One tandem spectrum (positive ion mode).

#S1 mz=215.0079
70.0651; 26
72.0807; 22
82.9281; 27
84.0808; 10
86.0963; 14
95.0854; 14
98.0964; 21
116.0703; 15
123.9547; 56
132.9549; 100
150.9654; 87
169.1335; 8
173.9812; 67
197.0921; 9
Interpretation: Not annotated. RT = 344 s

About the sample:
Species: Mus musculus
Instrument: Q Exactive
Time: 89 days
Health: uninfected
Stomach position: left
Material: stomach tissue
Method: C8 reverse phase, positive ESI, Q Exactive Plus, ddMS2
Dataset: Mice GIMap Stomach Positive
Accession: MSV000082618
